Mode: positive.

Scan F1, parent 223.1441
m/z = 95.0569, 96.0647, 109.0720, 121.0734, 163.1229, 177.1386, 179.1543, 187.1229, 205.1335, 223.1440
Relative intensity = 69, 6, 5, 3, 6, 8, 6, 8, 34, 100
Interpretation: The ion is C12H19N2O2+. It comes off at 519 s.

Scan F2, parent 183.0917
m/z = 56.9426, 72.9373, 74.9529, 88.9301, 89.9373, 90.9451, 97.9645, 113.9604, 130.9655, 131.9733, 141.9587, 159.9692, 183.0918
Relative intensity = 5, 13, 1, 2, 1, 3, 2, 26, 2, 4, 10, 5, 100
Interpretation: Likely inorganic or metal-containing ion. (p = 0.80). It comes off at 537 s.

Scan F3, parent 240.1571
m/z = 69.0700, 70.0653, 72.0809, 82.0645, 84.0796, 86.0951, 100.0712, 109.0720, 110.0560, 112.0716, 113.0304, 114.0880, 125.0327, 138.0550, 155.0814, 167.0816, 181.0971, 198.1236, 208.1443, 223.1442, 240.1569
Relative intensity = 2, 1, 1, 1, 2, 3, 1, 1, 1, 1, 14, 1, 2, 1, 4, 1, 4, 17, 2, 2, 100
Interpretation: By mass alone: 72.0809 C4H10N+, 70.0653 C4H8N+, 69.0700 C5H9+. It comes off at 528 s.

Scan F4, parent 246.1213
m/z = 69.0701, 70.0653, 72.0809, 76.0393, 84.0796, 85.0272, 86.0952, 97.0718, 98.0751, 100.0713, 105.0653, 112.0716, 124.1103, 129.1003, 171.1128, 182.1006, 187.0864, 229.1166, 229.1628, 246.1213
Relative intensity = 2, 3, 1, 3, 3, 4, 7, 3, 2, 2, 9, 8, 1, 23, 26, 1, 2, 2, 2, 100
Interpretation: By mass alone: 105.0653 C3H9N2O2+, 76.0393 C2H6NO2+, 70.0653 C4H8N+, 69.0701 C5H9+. It comes off at 527 s.

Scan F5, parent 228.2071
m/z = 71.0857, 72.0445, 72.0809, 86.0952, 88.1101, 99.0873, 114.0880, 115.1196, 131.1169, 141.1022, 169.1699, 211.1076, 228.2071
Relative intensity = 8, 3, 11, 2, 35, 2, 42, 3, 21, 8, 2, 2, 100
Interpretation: By mass alone: 131.1169 C6H15N2O+, 72.0809 C4H10N+, 72.0445 C3H6NO+, 71.0857 C5H11+. It comes off at 507 s.

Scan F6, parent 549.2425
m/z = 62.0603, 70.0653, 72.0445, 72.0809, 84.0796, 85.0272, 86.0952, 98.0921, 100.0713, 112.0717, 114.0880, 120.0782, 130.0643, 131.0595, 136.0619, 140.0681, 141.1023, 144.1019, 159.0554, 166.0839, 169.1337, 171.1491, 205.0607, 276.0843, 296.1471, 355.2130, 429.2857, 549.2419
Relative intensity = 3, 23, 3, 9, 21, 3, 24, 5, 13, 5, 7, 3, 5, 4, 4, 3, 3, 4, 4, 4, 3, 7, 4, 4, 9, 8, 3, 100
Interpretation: By mass alone: 171.1491 C9H19N2O+, 131.0595 C8H7N2+, 130.0643 C9H8N+, 72.0809 C4H10N+, 72.0445 C3H6NO+, 70.0653 C4H8N+, 62.0603 C2H8NO+. Often a marker: 130.0643 (indole methylene), 70.0653 (proline immonium); isomers are possible. It comes off at 534 s.

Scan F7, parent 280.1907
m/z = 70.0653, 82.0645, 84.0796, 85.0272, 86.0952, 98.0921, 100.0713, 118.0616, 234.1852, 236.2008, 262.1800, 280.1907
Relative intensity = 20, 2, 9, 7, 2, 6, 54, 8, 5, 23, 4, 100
ann = C4H8N+, C5H8N+, C5H10N+, C4H5O2+, C5H12N+, -, -, -, C15H24NO+ loss of CH2O2, C15H26NO+ loss of CO2, C16H24NO2+ loss of H2O, precursor
Interpretation: C16H26NO3+; most likely C16H25NO3 as [M+H]+. No structure assigned. (p = 0.85). It comes off at 517 s.

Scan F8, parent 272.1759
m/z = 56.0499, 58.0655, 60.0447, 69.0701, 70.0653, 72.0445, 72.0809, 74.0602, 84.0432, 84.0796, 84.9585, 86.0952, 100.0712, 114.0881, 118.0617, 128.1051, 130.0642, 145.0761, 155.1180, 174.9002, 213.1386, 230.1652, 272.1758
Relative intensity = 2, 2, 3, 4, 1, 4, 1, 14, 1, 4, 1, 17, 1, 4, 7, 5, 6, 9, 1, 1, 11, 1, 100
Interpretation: By mass alone: 130.0642 C9H8N+, 74.0602 C3H8NO+, 72.0809 C4H10N+, 72.0445 C3H6NO+, 69.0701 C5H9+. Often a marker: 130.0642 (indole methylene); isomers are possible. It comes off at 522 s.

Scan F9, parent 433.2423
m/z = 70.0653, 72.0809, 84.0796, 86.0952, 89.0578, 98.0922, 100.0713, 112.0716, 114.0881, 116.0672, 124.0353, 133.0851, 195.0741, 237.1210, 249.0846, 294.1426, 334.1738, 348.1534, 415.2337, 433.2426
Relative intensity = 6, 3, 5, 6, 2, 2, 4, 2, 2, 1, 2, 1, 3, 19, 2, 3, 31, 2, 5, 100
ann = C4H8N+, C4H10N+, C5H10N+, C5H12N+, -, -, -, -, -, -, -, -, C7H12N2NaO3+, C10H18N2NaO3+, C10H14N2NaO4+, -, C17H27NaO5+•, -, -, precursor
Interpretation: C20H34N4NaO5+; most likely C20H34N4O5 as [M+Na]+. No structure assigned. (p = 0.83). It comes off at 534 s.

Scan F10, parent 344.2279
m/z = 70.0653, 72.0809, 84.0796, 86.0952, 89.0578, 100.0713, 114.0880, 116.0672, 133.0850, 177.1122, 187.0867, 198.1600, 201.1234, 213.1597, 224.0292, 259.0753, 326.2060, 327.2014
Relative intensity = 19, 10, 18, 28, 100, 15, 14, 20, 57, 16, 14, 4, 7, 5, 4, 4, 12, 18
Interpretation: Best ion formula, uncertain: C14H34NO8+. The call may need more than this one scan. It comes off at 508 s.

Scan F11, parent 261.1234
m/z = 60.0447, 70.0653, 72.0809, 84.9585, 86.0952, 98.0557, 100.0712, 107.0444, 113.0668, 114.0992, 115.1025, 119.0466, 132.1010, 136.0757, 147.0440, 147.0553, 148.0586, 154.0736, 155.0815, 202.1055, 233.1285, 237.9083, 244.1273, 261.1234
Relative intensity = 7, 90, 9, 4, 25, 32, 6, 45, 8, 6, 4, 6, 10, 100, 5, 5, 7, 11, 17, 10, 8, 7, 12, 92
ann = C2H6NO+, C4H8N+, C4H10N+, -, C5H12N+, -, -, C2H7N2O3+, -, -, -, -, -, C8H10NO+, C9H7O2+, C8H7N2O+, -, C7H10N2O2+•, C7H11N2O2+, -, C13H17N2O2+ loss of CO, -, -, precursor
Interpretation: [M+H]+ of C14H16N2O3; a weak lead is cyclo(tyrosyl-prolyl), O=C1NC(Cc2ccc(O)cc2)C(=O)N2CCCC12 or something close to it. Class: Carboxylic acids and derivatives. (p = 0.68). It comes off at 505 s.
Ranked candidates for C14H16N2O3 [M+H]+: 0.68 cyclo(tyrosyl-prolyl), O=C1NC(Cc2ccc(O)cc2)C(=O)N2CCCC12; 0.32 something else

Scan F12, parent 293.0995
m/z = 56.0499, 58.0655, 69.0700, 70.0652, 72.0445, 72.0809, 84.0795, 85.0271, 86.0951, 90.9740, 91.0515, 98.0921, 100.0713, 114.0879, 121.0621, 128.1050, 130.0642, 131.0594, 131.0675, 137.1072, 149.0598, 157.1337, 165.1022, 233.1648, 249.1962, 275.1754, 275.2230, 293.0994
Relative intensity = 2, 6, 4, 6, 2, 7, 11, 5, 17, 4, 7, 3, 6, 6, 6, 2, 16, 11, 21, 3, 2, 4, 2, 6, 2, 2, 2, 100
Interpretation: By mass alone: 137.1072 C8H13N2+, 130.0642 C9H8N+, 72.0809 C4H10N+, 72.0445 C3H6NO+, 70.0652 C4H8N+, 69.0700 C5H9+. Often a marker: 130.0642 (indole methylene), 70.0652 (proline immonium); isomers are possible. It comes off at 509 s.

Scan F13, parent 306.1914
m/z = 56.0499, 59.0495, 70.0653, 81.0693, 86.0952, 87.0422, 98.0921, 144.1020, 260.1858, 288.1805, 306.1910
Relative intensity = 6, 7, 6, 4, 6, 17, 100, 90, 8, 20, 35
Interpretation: C14H28NO6+; most likely C14H27NO6 as [M+H]+. No structure assigned. It comes off at 535 s.

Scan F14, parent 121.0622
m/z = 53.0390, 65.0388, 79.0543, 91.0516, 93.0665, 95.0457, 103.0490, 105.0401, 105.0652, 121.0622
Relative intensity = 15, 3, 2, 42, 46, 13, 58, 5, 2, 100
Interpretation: Precursor loses CO to 93.0665, CH2O to 91.0516. By mass alone: 65.0388 C5H5+. It comes off at 500 s.

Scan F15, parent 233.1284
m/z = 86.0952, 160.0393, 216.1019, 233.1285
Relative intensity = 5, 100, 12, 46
ann = C5H12N+, C9H6NO2+ loss of C4H11N, C13H14NO2+ loss of NH3, precursor
Interpretation: [M+H]+ of C13H16N2O2; a weak lead is 2-(5-aminopentyl)isoindole-1,3-dione, NCCCCCN1C(=O)c2ccccc2C1=O or something close to it. Class: Isoindoles and derivatives. (p = 0.52). It comes off at 536 s.
Ranked candidates for C13H16N2O2 [M+H]+: 0.45 2-(5-aminopentyl)isoindole-1,3-dione, NCCCCCN1C(=O)c2ccccc2C1=O; 0.55 something else

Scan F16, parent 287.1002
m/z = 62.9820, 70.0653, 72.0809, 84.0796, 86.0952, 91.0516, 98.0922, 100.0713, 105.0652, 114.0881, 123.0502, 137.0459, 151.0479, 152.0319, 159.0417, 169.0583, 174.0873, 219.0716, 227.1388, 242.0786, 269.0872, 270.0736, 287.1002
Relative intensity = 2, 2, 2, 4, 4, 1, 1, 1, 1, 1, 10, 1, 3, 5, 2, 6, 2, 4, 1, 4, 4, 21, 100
ann = -, C4H8N+, C4H10N+, C5H10N+, C5H12N+, -, -, -, C3H9N2O2+, -, -, -, C5H8N2NaO2+, C5H7NNaO3+, C8H8NaO2+, C5H10N2NaO3+, -, -, -, C12H13NNaO3+ loss of CH3NO, -, C13H13NNaO4+ loss of NH3, precursor
Interpretation: Likely Phenylacetylglutamine, NC(=O)CCC(NC(=O)Cc1ccccc1)C(=O)O (C13H16N2O4, [M+Na]+). Class: Carboxylic acids and derivatives. (p = 0.90). It comes off at 506 s.
Ranked candidates for C13H16N2O4 [M+Na]+: 0.90 Phenylacetylglutamine, NC(=O)CCC(NC(=O)Cc1ccccc1)C(=O)O; 0.10 something else

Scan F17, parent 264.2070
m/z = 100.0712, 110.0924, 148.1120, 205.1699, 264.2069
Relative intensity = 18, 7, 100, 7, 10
ann = -, -, C10H14N+, C13H21N2+ loss of C2H5NO, precursor
Interpretation: Best ion formula, uncertain: C15H26N3O+. (p = 0.51). It comes off at 502 s.
Ranked candidates for C15H25N3O [M+H]+: 0.18 5-[1-(2,4,6-trimethyl-3-pyridinyl)ethylamino]pentanamide, Cc1cc(C)c(C(C)NCCCCC(N)=O)c(C)n1; 0.82 something else

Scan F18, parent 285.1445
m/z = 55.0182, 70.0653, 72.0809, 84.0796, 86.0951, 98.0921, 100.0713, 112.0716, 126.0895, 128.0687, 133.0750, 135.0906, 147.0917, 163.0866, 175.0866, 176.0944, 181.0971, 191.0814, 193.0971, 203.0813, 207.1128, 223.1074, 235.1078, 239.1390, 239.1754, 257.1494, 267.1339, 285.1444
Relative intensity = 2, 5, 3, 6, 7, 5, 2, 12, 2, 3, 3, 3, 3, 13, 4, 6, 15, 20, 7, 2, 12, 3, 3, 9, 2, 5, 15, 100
ann = C3H3O+, C4H8N+, C4H10N+, C5H10N+, C5H12N+, -, -, -, -, -, C8H9N2+, C8H11N2+, C9H11N2+, C9H11N2O+, C10H11N2O+, C10H12N2O+•, C9H13N2O2+, C10H11N2O2+ loss of C3H10O3, C10H13N2O2+ loss of C3H8O3, C11H11N2O2+ loss of C2H10O3, C11H15N2O2+ loss of C2H6O3, C11H15N2O3+ loss of C2H6O2, C12H15N2O3+ loss of CH6O2, C12H19N2O3+ loss of CH2O2, -, C12H21N2O4+ loss of CO, C13H19N2O4+ loss of H2O, precursor
Interpretation: C13H21N2O5+; most likely C13H20N2O5 as [M+H]+. No structure assigned. (p = 0.88). It comes off at 506 s.

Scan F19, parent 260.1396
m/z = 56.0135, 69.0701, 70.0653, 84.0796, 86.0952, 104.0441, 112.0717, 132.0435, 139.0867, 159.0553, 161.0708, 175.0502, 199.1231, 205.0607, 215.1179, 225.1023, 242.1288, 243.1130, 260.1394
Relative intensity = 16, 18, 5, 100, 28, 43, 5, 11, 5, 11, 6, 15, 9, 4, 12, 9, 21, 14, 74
ann = C2H2NO+, C5H9+, C4H8N+, C5H10N+, C5H12N+, -, -, C8H6NO+, C7H11N2O+, C9H7N2O+, C9H9N2O+ loss of C5H9NO, C9H7N2O2+ loss of C5H11N, C13H15N2+ loss of CH3NO2, -, C13H15N2O+ loss of CH3NO, C14H13N2O+ loss of H2O + NH3, C14H16N3O+ loss of H2O, -, precursor
Interpretation: C14H18N3O2+; most likely C14H17N3O2 as [M+H]+. No structure assigned. (p = 0.79). It comes off at 535 s.

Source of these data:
Sample origin: Caenorhabditis elegans
Acquired on: Q Exactive HF
Study design: Comparative metabolomics of C. elegans mutants lacking lysosome-related organelles (glo-1) or carboxylesterases (cest genes) against wild type, to find which modular ascarosides and glucosides depend on them. Worm body (endo) and spent medium (exo) extracts were analysed.
This injection: method: positive ion mode; genotype: cest-33 mutant; material: spent medium (exo-metabolome)
Dataset: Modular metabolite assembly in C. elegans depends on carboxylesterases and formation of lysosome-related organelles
